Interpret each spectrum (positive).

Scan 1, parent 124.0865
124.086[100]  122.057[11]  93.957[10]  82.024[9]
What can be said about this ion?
Best ion formula, uncertain: C6H10N3+. A better scan would help confirm this. tR 8.2 min.

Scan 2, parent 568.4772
568.480[100](C30H66NO8+ precursor)  553.454[12]  552.457[29]  551.448[52](C30H63O8+ (NH3 lost))  328.204[9]  327.199[38](C14H31O8+)  239.155[8]  221.138[10]  177.112[21]  141.164[13](C10H21+)  133.086[46]  117.089[8](C6H13O2+)  90.064[8]  89.059[14]
Best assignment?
[M+NH4]+ of C30H62O8; a weak lead is CCCCCCCCCCCCCCCCOCCOCCOCCOCCOCCOCCOCCO or something close to it. Class: Organooxygen compounds. A better scan would help confirm this. Estimated probability 0.61. tR 8.2 min.
Structure candidates for C30H62O8 [M+NH4]+, most likely first: 0.61 CCCCCCCCCCCCCCCCOCCOCCOCCOCCOCCOCCOCCO; 0.39 not listed

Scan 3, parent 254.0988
254.101[61](C10H17NNaO5+ precursor)  239.139[10]  231.953[13]  194.075[13]  186.115[20]  173.090[7]  172.094[100](C6H15NNaO3+ (C4H2O2 lost))  154.156[7]  133.102[6](C10H13+)  99.880[11]  87.046[11]  86.060[13](C4H8NO+)
What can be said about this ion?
Likely formula C10H17NO5 ([M+Na]+, ion C10H17NNaO5+). Class: Carboxylic acids and derivatives. A better scan would help confirm this. Estimated probability 0.82. tR 8.2 min.
Structure candidates for C10H17NO5 [M+Na]+, most likely first: 0.47 2-[acetyl(2-acetyloxyethyl)amino]ethyl acetate, CC(=O)OCCN(CCOC(C)=O)C(C)=O; 0.53 not listed

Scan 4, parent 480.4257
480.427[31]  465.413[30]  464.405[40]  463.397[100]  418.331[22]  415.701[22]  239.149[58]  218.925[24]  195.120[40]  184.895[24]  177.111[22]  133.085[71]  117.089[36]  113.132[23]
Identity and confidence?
Best ion formula, uncertain: C26H58NO6+. tR 8.3 min.

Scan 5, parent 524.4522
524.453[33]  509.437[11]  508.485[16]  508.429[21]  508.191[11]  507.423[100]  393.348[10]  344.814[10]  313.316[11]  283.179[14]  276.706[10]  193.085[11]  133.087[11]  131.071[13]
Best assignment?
Best ion formula, uncertain: C28H62NO7+. tR 8.3 min.

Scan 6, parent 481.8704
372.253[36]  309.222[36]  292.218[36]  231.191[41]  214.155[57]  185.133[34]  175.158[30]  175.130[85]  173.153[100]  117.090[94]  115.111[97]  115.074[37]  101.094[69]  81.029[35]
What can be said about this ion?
No formula scored well. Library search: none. tR 8.4 min.

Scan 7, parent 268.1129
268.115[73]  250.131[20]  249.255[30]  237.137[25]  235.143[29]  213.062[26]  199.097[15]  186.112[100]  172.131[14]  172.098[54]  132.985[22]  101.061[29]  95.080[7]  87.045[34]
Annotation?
By mass alone: 101.061 C5H9O2+, 87.045 C4H7O2+. No formula scored well. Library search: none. tR 8.4 min.

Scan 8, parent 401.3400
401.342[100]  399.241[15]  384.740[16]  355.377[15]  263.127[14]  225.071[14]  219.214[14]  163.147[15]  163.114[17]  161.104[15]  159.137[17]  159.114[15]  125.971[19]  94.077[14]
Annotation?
Best ion formula, uncertain: C27H45O2+. A better scan would help confirm this. Much of the strong signal is not assigned to this ion. tR 8.4 min.

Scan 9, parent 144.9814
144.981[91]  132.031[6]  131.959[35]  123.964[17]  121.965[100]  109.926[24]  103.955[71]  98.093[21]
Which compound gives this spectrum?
Reads as inorganic or metal-containing ion. Estimated probability 0.80. tR 8.4 min.

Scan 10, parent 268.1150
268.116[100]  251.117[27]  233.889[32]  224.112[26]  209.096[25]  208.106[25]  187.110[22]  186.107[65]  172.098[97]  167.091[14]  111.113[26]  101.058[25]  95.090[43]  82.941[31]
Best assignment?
Best ion formula, uncertain: C11H19NNaO5+. A better scan would help confirm this. tR 8.4 min.

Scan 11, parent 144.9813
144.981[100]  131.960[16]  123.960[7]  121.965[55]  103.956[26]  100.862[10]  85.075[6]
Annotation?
Reads as inorganic or metal-containing ion. Estimated probability 0.80. tR 8.5 min.

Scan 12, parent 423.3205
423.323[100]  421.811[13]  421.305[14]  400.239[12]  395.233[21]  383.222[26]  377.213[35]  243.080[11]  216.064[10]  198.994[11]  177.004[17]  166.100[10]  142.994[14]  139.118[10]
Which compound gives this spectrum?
Best ion formula, uncertain: C27H44NaO2+. This ion alone may not settle the call. Much of the strong signal is not assigned to this ion. tR 8.5 min.

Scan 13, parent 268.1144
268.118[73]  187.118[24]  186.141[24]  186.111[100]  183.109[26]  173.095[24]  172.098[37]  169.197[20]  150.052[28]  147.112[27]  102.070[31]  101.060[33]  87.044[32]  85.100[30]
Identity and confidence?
Ion formula C11H19NNaO5+; adduct and structure open. A better scan would help confirm this. tR 8.5 min.

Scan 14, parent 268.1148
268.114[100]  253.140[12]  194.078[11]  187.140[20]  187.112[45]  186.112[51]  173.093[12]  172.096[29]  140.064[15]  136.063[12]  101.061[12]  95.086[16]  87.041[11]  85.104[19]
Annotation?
Ion formula C11H19NNaO5+; adduct and structure open. A better scan would help confirm this. tR 8.6 min.

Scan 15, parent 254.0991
254.099[56](C10H17NNaO5+ precursor)  252.176[9]  239.149[8]  237.220[6]  195.151[6]  194.080[10](C8H13NNaO3+ (C2H4O2 lost))  186.108[8]  173.097[12]  172.096[100](C8H14NO3+ (C2H3NaO2 lost))  163.073[7](C8H12NaO2+ (C2H5NO3 lost))  150.952[6]  130.067[7]  117.963[6]  87.043[14](C4H7O2+)
Which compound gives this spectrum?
Likely formula C10H17NO5 ([M+Na]+, ion C10H17NNaO5+). This ion alone may not settle the call. Estimated probability 0.77. tR 8.6 min.

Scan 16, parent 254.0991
254.099[100](C10H17NNaO5+ precursor)  251.917[6]  239.153[7]  232.153[6]  212.146[6]  194.076[12]  186.109[10]  173.099[22]  172.097[98](C8H14NO3+ (C2H3NaO2 lost))  157.010[5](C4H6NaO5+ (C6H11N lost))  151.098[7]  133.090[7]  88.959[6]  87.043[7](C4H7O2+)
What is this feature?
[M+Na]+ of C10H17NO5; best candidate, uncertain: 2-[acetyl(2-acetyloxyethyl)amino]ethyl acetate, CC(=O)OCCN(CCOC(C)=O)C(C)=O. Class: Carboxylic acids and derivatives. A better scan would help confirm this. Estimated probability 0.54. tR 8.6 min.
Structure candidates for C10H17NO5 [M+Na]+, most likely first: 0.54 2-[acetyl(2-acetyloxyethyl)amino]ethyl acetate, CC(=O)OCCN(CCOC(C)=O)C(C)=O; 0.46 not listed

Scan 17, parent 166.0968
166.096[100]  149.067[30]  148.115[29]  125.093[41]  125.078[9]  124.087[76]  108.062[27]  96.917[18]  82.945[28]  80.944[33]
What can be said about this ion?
Best ion formula, uncertain: C8H12N3O+. A better scan would help confirm this. tR 8.6 min.

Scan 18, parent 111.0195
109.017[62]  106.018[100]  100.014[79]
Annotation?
Best ion formula, uncertain: C2H8O3P+. A better scan would help confirm this. Much of the strong signal is not assigned to this ion. tR 8.7 min.

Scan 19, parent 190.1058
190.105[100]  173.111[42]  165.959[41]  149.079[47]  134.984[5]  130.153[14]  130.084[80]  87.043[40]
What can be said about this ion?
Losses from the precursor: C2H4O2 to 130.084. By mass alone: 87.043 C4H7O2+. No formula scored well. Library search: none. tR 8.7 min.

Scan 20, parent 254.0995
254.100[100](C10H17NNaO5+ precursor)  198.106[7]  194.114[9]  194.074[11]  186.108[12]  174.111[9](C8H16NO3+ (C2HNaO2 lost))  173.100[9]  172.096[99](C8H14NO3+ (C2H3NaO2 lost))  172.009[8]  165.098[7]  145.075[6]  133.084[6]  117.066[7]  87.043[14](C4H7O2+)
Which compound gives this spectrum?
Likely formula C10H17NO5 ([M+Na]+, ion C10H17NNaO5+). This ion alone may not settle the call. Estimated probability 0.81. tR 8.7 min.

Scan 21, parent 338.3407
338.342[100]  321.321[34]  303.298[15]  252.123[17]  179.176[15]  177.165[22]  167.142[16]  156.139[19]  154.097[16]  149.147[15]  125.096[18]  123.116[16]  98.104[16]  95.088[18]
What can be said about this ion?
Ion formula C22H44NO+; adduct and structure open. A better scan would help confirm this. Much of the strong signal is not assigned to this ion. tR 8.7 min.

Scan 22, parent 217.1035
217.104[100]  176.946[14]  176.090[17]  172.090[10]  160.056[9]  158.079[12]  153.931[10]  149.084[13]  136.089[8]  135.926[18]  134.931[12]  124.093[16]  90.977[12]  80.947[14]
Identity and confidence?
Reads as inorganic or metal-containing ion. A better scan would help confirm this. Estimated probability 0.76. tR 8.7 min.

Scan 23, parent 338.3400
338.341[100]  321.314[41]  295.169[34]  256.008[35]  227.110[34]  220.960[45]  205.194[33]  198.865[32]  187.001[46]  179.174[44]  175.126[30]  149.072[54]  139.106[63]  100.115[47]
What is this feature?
Best ion formula, uncertain: C22H44NO+. A better scan would help confirm this. Much of the strong signal is not assigned to this ion. tR 8.7 min.

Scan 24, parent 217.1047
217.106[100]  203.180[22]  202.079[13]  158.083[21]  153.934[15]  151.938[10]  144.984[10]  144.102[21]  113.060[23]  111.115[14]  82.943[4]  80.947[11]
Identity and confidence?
Reads as inorganic or metal-containing ion. A better scan would help confirm this. Estimated probability 0.78. tR 8.7 min.

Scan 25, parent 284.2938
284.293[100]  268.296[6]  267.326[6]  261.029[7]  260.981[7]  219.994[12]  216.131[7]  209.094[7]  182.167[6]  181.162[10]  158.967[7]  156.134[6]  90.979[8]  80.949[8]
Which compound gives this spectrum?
Best ion formula, uncertain: C18H38NO+. A better scan would help confirm this. tR 8.7 min.

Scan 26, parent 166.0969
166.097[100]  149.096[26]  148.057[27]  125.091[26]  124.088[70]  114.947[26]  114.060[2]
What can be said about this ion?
Ion formula C8H12N3O+; adduct and structure open. A better scan would help confirm this. tR 8.8 min.

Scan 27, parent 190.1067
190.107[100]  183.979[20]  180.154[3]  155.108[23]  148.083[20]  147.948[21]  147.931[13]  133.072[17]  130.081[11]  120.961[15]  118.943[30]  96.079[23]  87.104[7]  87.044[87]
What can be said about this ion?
Ion formula C8H16NO4+; adduct and structure open. A better scan would help confirm this. tR 8.9 min.

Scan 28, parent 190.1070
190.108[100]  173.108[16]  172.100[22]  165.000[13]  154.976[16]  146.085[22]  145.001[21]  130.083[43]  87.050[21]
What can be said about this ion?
Ion formula C8H16NO4+; adduct and structure open. A better scan would help confirm this. tR 8.9 min.

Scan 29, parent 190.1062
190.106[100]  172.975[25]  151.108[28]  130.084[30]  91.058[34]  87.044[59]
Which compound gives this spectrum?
Ion formula C8H16NO4+; adduct and structure open. A better scan would help confirm this. tR 8.9 min.

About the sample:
Sample origin: Homo sapiens
Acquired on: maXis
Study design: Skin swabs from healthy volunteers were collected weekly over 9 weeks while beauty product use was stopped, then a set of common products was applied, then normal routines resumed. The study asks how personal care products change skin chemistry and how long their ingredients persist.
Sample metadata: treatment: personal products before study; time: week 0; clinical group: healthy; material: skin swab, Arm; method: C18 positive ESI, maXis Q-TOF
Project: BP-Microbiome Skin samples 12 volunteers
